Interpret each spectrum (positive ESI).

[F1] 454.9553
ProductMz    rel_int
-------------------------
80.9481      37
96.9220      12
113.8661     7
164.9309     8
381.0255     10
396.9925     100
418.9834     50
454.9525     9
Reads as inorganic or metal-containing ion. Estimated probability 0.80. Elutes at 19 s.

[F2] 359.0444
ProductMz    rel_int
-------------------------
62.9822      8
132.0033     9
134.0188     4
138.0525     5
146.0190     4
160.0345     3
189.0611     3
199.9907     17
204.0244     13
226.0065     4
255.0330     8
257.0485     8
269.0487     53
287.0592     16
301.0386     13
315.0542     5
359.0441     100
Ranked ion formulas (unconfirmed): C15H11N4O5S+ (95% of fragment height). Elutes at 17 s.

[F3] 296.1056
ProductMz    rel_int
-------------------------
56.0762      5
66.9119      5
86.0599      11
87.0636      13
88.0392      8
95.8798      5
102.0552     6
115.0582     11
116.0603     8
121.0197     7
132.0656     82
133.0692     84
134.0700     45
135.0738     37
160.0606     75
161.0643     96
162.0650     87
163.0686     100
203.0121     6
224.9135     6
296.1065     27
By mass alone: 132.0656 C5H10NO3+, 102.0552 C4H8NO2+, 88.0392 C3H6NO2+, 86.0599 C4H8NO+. Elutes at 26 s.

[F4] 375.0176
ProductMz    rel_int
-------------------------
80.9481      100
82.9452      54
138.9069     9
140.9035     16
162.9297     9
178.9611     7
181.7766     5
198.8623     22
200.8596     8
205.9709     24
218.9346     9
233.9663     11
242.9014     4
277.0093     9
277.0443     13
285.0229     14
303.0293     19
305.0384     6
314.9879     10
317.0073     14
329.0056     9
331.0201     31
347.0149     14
Reads as inorganic or metal-containing ion. Estimated probability 0.80. Elutes at 18 s.

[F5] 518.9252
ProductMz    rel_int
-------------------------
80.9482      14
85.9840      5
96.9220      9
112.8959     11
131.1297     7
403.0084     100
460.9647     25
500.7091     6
Reads as inorganic or metal-containing ion. Estimated probability 0.80. Elutes at 18 s.

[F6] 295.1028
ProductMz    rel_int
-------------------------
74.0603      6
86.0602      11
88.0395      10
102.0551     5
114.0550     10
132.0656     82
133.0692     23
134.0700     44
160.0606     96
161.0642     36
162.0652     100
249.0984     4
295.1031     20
By mass alone: 132.0656 C5H10NO3+, 114.0550 C5H8NO2+, 88.0395 C3H6NO2+, 86.0602 C4H8NO+, 74.0603 C3H8NO+. Elutes at 25 s.

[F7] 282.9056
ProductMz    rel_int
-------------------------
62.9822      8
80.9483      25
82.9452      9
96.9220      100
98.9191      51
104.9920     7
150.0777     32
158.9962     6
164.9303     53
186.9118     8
Reads as inorganic or metal-containing ion. Estimated probability 0.80. Elutes at 15 s.

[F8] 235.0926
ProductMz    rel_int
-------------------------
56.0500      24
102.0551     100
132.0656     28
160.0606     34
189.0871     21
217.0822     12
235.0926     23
Mass differences fit H2O to 217.0822, CH2O2 to 189.0871, C2H5NO2 to 160.0606. Likely Ethylenediaminetriacetic acid, O=C(O)CNCCN(CC(=O)O)CC(=O)O (C8H14N2O6, [M+H]+). Likely class: Carboxylic acids and derivatives. Estimated probability 0.71. Elutes at 38 s.
Ranked candidates for C8H14N2O6 [M+H]+: 71% Ethylenediaminetriacetic acid, O=C(O)CNCCN(CC(=O)O)CC(=O)O | 29% not listed

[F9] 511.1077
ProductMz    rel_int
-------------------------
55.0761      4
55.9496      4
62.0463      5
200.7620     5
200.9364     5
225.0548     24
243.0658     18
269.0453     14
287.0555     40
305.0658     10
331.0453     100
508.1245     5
Mass differences fit C6H12O6 to 331.0453. Ranked ion formulas (unconfirmed): C22H23O14+ (68% of fragment height). Top candidate: [M+H]+ of C22H22O14. Elutes at 23 s.

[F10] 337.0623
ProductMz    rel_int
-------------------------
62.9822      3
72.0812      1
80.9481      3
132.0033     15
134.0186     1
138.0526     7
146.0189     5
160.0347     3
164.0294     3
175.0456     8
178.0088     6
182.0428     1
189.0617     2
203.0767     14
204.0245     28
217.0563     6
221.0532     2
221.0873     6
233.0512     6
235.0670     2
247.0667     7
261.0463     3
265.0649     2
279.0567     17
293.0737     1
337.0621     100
By mass alone: 72.0812 C4H10N+. Ranked ion formulas (unconfirmed): C9H13N4O10+ (87% of fragment height). Elutes at 17 s.

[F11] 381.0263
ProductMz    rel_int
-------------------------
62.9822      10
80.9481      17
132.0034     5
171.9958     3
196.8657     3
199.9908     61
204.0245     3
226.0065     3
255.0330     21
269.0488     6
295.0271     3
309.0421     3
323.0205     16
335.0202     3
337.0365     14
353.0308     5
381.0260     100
Mass differences fit CO2 to 337.0365. Tentative composition C14H10ClF4N2O4+. Estimated probability 0.64. Elutes at 17 s.
Ranked candidates for C14H9ClF4N2O4 [M+H]+: 23% flufenpyr, Cc1c(C(F)(F)F)cnn(-c2cc(OCC(=O)O)c(Cl)cc2F)c1=O | 77% not listed

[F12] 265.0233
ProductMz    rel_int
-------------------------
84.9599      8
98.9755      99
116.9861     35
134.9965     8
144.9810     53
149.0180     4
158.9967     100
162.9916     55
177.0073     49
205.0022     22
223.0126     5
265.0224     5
Probably not a sample metabolite as such: calcium adduct ion, CaC7H13O8+. Estimated probability 0.92. Elutes at 20 s.

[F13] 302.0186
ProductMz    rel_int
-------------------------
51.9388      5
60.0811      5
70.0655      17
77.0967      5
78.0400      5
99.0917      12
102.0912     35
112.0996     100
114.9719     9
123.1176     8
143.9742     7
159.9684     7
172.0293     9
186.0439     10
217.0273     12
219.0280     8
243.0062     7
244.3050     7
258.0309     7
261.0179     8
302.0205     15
By mass alone: 99.0917 C5H11N2+, 70.0655 C4H8N+. Elutes at 31 s.

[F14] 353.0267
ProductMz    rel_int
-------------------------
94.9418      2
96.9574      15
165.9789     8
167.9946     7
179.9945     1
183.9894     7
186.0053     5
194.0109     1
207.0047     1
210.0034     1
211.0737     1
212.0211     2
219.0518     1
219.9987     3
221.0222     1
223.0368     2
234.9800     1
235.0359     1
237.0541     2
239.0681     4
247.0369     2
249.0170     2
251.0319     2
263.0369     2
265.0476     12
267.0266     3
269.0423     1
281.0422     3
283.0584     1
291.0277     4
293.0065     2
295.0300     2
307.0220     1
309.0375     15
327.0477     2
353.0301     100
Probably not a sample metabolite as such: calcium adduct ion, CaC10H14N2O8Na+. Estimated probability 0.81. Elutes at 20 s.

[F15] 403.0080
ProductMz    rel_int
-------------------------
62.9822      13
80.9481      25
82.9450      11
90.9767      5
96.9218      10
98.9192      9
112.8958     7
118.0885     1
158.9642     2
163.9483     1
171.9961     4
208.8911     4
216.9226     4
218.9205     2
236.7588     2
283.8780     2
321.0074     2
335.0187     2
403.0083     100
Reads as inorganic or metal-containing ion. Estimated probability 0.80. Elutes at 16 s.

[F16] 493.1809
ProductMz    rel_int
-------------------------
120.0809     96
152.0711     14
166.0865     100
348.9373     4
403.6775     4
By mass alone: 152.0711 C8H10NO2+, 120.0809 C8H10N+. Elutes at 27 s.

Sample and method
Sample origin: Homo sapiens
Mass spectrometer: Q Exactive
Study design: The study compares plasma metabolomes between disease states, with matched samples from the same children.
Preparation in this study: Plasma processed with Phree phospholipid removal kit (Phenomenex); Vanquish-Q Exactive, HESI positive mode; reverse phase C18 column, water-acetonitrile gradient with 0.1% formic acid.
Clinical group: Kawasaki disease, acute illness
Material: blood plasma
Method: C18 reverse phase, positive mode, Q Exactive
Extract: methanol-water 4:1
Title: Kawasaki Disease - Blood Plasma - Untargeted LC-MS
